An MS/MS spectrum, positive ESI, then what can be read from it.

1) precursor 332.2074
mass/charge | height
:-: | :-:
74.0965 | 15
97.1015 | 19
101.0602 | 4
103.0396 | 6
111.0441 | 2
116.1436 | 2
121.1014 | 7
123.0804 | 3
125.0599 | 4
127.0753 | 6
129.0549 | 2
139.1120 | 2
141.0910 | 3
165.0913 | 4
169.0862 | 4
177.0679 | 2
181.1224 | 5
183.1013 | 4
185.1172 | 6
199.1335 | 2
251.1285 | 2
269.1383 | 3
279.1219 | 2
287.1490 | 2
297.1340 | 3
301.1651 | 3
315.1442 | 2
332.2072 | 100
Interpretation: Tentative composition C16H30NO6+. This scan alone may not settle the call. Retention 193 s.
Assigned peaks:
  97.1015: C7H13+
  101.0602: C5H9O2+
  103.0396: C4H7O3+
  111.0441: C6H7O2+
  121.1014: C9H13+
  123.0804: C8H11O+
  125.0599: C7H9O2+
  127.0753: C7H11O2+
  129.0549: C6H9O3+
  139.1120: C9H15O+
  141.0910: C8H13O2+
  165.0913: C10H13O2+
  169.0862: C9H13O3+
  181.1224: C11H17O2+
  183.1013: C10H15O3+
  185.1172: C10H17O3+
  199.1335: C11H19O3+
  251.1285: C14H19O4+ (C2H11NO2 lost)
  269.1383: C14H21O5+ (C2H9NO lost)
  287.1490: C14H23O6+ (C2H7N lost)
  301.1651: C15H25O6+ (CH5N lost)
  332.2072: C16H30NO6+ (precursor)

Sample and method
Source given for the study: Cyanobacteria
Acquired on: Q Exactive
Preparation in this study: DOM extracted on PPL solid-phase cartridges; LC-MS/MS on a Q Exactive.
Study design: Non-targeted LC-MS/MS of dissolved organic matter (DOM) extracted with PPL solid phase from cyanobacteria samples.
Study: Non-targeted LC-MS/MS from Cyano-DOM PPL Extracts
